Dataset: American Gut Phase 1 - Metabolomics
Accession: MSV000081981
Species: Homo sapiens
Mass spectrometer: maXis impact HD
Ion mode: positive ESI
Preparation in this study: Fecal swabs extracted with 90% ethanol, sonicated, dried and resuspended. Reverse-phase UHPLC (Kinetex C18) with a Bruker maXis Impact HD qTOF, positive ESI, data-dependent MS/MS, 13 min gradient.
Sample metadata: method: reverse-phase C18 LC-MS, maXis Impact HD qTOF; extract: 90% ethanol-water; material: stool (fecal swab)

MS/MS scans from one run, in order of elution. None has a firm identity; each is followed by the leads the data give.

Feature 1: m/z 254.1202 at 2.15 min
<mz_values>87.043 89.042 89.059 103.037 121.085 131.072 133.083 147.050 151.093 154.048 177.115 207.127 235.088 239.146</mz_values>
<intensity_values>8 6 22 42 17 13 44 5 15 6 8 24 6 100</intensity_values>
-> By mass alone: 89.059 C4H9O2+, 87.043 C4H7O2+. No formula scored well. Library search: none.

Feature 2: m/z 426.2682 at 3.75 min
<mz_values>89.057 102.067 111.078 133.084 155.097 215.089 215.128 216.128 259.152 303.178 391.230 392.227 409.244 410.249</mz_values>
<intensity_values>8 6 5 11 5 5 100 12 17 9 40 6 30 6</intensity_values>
<assignment>"" "" "" "" "" "" "C11H19O4+" "" "" "" "C19H35O8+ (H2O + NH3 lost)" "C18H34NO8+ (CH6O lost)" "C19H37O9+ (NH3 lost)" ""</assignment>
-> Tentative composition C19H40NO9+. The call may need more than this one scan.

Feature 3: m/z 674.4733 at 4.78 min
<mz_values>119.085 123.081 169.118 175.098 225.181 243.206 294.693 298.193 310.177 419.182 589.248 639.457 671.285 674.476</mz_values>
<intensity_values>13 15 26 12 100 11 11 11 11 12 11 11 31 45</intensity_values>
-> By mass alone: 123.081 C8H11O+, 119.085 C9H11+. No formula scored well. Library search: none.

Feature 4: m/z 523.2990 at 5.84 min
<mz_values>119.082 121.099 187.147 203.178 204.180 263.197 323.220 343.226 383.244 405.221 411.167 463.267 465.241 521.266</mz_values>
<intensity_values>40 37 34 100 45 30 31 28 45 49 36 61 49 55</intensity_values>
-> No formula scored well. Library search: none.

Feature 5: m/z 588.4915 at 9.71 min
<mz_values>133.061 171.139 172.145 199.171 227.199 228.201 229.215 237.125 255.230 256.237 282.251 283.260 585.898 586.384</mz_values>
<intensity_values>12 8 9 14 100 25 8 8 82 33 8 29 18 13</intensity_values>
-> Tentative composition C34H67O7+. What was isolated is the M+1 isotope of that ion.
